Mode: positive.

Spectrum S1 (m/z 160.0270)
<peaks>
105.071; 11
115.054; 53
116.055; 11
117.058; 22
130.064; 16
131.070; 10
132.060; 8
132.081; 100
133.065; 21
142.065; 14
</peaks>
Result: No confident match or formula. Retention 360 s.

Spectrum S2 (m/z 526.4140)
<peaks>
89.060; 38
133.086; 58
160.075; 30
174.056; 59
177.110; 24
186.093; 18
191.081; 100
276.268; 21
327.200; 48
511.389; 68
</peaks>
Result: By mass alone: 133.086 C6H13O3+, 89.060 C4H9O2+. Retention 360 s.

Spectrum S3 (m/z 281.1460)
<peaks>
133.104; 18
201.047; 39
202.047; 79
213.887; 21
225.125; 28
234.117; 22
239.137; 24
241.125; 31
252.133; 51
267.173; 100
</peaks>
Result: Precursor loses C2H2O to 239.137. Retention 364 s.

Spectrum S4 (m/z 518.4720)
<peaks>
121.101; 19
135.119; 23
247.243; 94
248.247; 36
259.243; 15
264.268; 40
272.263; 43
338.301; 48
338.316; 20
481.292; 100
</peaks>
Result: By mass alone: 121.101 C9H13+. Retention 366 s.

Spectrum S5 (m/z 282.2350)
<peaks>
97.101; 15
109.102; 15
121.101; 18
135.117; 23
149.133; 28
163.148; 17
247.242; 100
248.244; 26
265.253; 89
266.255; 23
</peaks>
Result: Not annotated. Retention 367 s.

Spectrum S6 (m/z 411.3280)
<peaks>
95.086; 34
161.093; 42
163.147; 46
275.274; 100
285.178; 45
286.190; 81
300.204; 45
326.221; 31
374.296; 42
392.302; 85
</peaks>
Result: Ion formula probably C28H43O2+. A better scan would help confirm this. Retention 367 s.

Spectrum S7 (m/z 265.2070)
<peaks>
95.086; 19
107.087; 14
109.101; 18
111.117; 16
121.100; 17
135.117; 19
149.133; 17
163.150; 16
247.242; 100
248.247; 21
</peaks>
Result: No confident match or formula. Retention 369 s.

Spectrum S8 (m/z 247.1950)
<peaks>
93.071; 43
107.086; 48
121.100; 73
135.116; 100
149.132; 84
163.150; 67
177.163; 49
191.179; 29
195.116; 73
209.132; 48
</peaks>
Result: No confident match or formula. Retention 369 s.

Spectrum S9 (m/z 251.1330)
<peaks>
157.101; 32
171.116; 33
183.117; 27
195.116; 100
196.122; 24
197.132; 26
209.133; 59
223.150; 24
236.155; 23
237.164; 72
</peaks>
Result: By mass alone: 157.101 C12H13+. Retention 369 s.

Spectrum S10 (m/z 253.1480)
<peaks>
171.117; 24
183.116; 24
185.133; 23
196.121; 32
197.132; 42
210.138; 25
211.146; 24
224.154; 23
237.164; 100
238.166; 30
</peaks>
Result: Unknown. Retention 371 s.

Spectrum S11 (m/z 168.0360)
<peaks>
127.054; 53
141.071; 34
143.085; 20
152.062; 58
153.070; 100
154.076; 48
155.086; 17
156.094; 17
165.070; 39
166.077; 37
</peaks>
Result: Unknown. Retention 372 s.

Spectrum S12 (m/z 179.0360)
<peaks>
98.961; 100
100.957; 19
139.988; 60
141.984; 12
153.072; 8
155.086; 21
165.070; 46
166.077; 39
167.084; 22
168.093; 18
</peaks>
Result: Likely inorganic or metal-containing ion. A better scan would help confirm this. Retention 372 s.

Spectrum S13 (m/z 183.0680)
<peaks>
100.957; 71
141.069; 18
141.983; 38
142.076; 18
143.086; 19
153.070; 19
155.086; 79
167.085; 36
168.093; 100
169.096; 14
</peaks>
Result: Unassigned. Retention 372 s.

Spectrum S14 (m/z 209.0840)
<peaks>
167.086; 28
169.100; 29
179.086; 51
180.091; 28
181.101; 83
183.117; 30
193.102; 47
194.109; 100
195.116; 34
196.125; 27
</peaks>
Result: No annotation. Retention 372 s.

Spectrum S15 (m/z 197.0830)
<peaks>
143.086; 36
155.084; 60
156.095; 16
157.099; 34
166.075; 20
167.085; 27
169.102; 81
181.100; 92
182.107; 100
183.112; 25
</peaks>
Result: By mass alone: 143.086 C11H11+. Retention 372 s.

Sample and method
Organism or sample type: Lecanicillium psalliotae
MS platform: Xevo TQ MS
Medium: coffee
Strain: H35
Data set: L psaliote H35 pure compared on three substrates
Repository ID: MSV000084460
